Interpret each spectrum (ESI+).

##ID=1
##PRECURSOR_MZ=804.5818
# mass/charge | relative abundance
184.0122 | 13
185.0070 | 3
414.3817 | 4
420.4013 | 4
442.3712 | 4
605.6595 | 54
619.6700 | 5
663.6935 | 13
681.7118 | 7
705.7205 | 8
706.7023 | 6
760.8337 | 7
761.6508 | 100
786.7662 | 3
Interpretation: Ion formula probably C45H84NNaO7P+. This scan alone may not settle the call. Some main peaks are unassigned, so the spectrum may be mixed. RT 62.1 min.

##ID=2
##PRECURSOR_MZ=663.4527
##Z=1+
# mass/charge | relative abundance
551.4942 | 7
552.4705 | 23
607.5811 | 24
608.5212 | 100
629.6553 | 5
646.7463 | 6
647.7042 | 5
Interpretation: Ion formula probably C42H64O4P+. This scan alone may not settle the call. Some main peaks are unassigned, so the spectrum may be mixed. RT 62.1 min.

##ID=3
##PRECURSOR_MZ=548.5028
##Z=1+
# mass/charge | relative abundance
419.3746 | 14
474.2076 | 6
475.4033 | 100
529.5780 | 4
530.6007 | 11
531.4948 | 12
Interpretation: Ion formula probably C35H66NO3+. This scan alone may not settle the call. RT 62.3 min.

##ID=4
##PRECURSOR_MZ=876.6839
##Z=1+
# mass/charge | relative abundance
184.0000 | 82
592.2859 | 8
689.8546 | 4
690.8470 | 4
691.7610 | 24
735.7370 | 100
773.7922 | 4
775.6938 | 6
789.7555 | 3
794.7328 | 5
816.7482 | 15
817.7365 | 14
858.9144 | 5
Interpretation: Ion formula probably C52H95NO7P+. This scan alone may not settle the call. Some main peaks are unassigned, so the spectrum may be mixed. RT 62.3 min.

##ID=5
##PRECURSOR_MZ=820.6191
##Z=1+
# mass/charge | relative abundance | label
119.0858 | 3 | 
146.9821 | 5 | 
184.0737 | 100 | C5H15NO4P+
185.0776 | 5 | 
186.0782 | 4 | 
203.1801 | 4 | 
361.2745 | 19 | C23H37O3+
362.3787 | 5 | C25H48N+
387.2903 | 8 | C25H39O3+
460.3563 | 8 | C25H51NO4P+
761.5463 | 5 | C45H78O7P+ loss of C3H9N
Interpretation: Likely formula C48H86NO7P ([M+H]+, ion C48H87NO7P+). Class: Glycerophospholipids. Confidence 0.86. RT 62.4 min.

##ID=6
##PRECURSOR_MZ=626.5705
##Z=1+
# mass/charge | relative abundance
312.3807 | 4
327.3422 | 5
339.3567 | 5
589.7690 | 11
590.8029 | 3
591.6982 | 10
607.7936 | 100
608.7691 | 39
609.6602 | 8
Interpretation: Ion formula probably C38H76NO5+. This scan alone may not settle the call. RT 62.5 min.

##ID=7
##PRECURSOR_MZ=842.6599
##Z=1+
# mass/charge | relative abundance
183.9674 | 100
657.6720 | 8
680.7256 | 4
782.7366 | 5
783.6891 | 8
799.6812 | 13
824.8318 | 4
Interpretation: Ion formula probably C48H93NO8P+. This scan alone may not settle the call. Some main peaks are unassigned, so the spectrum may be mixed. RT 62.5 min.

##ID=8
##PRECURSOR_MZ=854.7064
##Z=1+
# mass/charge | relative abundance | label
184.0724 | 7 | C7H10N3O3+
184.9951 | 3 | 
468.4501 | 5 | 
656.7480 | 15 | 
670.8135 | 3 | 
672.7123 | 6 | 
675.7358 | 4 | 
714.8270 | 10 | 
715.8406 | 4 | 
731.7760 | 7 | 
768.5137 | 6 | 
769.6105 | 6 | 
770.6931 | 6 | C45H93N3O4P+ loss of C2H5NaO2
795.6460 | 30 | 
796.6843 | 100 | 
797.6812 | 9 | 
811.7031 | 3 | 
812.6098 | 34 | 
813.6704 | 7 | 
836.9467 | 6 | 
837.8071 | 38 | 
838.6057 | 5 | 
Interpretation: Ion formula probably C47H98N3NaO6P+. This ion alone may not settle the call. Confidence 0.70. RT 62.7 min.

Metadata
Organism: Homo sapiens
MS platform: LTQ Orbitrap Velos
Preparation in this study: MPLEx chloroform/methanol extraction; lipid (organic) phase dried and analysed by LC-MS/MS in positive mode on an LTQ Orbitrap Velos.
Treatment: MERS-CoV delta4b mutant infection
Material: Calu-3 2B4 cells
Time: 0 hours
Method: lipidomics, positive mode
Data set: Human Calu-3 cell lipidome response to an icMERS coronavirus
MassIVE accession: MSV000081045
